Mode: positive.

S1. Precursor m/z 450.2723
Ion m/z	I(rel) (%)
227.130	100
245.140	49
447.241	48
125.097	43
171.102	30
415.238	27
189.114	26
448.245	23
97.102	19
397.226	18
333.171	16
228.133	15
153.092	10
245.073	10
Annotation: Mass differences fit H2O + NH3 to 415.238. Tentative composition C21H40NO9+. Observed at 4.9 min.

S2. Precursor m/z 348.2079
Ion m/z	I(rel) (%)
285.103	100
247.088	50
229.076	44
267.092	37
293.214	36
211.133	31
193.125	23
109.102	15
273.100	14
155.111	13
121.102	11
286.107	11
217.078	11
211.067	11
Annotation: Fragments with one fitting formula: 121.102 C9H13+, 109.102 C8H13+. No formula scored well. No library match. Observed at 5.0 min.

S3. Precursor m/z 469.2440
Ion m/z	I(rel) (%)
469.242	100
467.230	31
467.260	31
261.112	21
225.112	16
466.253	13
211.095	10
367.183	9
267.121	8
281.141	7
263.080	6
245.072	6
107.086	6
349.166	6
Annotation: Fragments with one fitting formula: 107.086 C8H11+. No formula scored well. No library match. Observed at 5.0 min.

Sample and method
Species: Homo sapiens
Instrument: impact
This injection: method: C18 reverse phase, positive ESI, Bruker Maxis Impact; material: feces; extract: methanol-water (1:1); clinical group: healthy
Dataset: SEED Grants - - Fecal
